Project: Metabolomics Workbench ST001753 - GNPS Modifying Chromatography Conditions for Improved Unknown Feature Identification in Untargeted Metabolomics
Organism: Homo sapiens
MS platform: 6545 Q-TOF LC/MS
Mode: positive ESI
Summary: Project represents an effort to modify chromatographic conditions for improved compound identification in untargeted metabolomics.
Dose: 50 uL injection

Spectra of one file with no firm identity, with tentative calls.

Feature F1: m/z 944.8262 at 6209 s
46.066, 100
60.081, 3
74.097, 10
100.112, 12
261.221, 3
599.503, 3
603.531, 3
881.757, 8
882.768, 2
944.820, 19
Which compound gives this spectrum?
Fragments with one fitting formula: 100.112 C6H14N+, 74.097 C4H12N+. No confident formula. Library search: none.

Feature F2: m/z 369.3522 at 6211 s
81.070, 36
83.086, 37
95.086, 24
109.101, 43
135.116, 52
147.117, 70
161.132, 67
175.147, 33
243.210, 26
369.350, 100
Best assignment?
Tentatively Cholesterol, CC(C)CCCC(C)C1CCC2C3CC=C4CC(O)CCC4(C)C3CCC12C (C27H46O, [M+H-H2O]+). Class: Steroids and steroid derivatives.
Ranked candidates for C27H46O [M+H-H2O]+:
- 0.59 Cholesterol, CC(C)CCCC(C)C1CCC2C3CC=C4CC(O)CCC4(C)C3CCC12C
- 0.41 something else
Peak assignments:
- 369.350: precursor
- 243.210: C18H27+ (loss of C9H18)
- 161.132: C12H17+
- 147.117: C11H15+
- 109.101: C8H13+
- 95.086: C7H11+
- 83.086: C6H11+
- 81.070: C6H9+

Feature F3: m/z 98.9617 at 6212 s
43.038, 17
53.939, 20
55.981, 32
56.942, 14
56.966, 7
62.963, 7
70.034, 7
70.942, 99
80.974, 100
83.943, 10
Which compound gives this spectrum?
Reads as inorganic or metal-containing ion.

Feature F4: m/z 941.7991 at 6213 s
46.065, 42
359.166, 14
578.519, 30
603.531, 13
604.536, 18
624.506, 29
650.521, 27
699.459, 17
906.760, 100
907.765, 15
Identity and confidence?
Mass differences fit H2O + NH3 to 906.760. Fragments with one fitting formula: 46.065 C2H8N+. No confident formula. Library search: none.

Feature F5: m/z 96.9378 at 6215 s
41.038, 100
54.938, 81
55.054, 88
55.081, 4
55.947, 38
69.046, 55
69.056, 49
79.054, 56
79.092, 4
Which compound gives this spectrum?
No confident formula. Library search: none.

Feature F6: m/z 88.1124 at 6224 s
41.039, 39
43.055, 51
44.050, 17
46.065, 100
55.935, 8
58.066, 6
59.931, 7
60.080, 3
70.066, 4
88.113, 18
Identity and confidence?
Likely formula C5H13N ([M+H]+, ion C5H14N+). Class: Organonitrogen compounds.
Ranked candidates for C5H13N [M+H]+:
- 0.16 N-ethylpropan-1-amine, CCCNCC
- 0.08 N,N-dimethylpropan-1-amine, CCCN(C)C
- 0.04 N-ethylpropan-2-amine, CCNC(C)C
- 0.03 methanidyl-methyl-propan-2-ylazanium, [CH2-][NH+](C)C(C)C
- 0.69 something else
Peak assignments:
- 88.113: precursor
- 58.066: C3H8N+ (loss of C2H6)
- 46.065: C2H8N+ (loss of C3H6)
- 44.050: C2H6N+ (loss of C3H8)
- 43.055: C3H7+ (loss of C2H7N)
- 41.039: C3H5+ (loss of C2H9N)

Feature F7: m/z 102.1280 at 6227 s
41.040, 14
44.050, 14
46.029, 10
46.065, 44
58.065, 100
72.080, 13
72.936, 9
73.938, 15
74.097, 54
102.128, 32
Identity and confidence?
[M+H]+ of C6H15N, probably Triethylamine, CCN(CC)CC.
Ranked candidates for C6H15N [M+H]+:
- 0.80 Triethylamine, CCN(CC)CC
- 0.20 something else
Peak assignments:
- 102.128: precursor
- 74.097: C4H12N+ (loss of C2H4)
- 72.080: C4H10N+ (loss of C2H6)
- 58.065: C3H8N+ (loss of C3H8)
- 46.065: C2H8N+ (loss of C4H8)
- 44.050: C2H6N+ (loss of C4H10)

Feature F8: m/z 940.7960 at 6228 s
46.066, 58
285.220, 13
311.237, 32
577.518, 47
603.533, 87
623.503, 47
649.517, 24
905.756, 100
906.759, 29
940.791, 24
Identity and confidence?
Tentative composition C59H106NO7+.
Peak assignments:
- 940.791: precursor
- 905.756: C59H101O6+ (loss of H2O + NH3)
- 623.503: C41H67O4+
- 603.533: C39H71O4+
- 577.518: C37H69O4+
- 311.237: C22H31O+
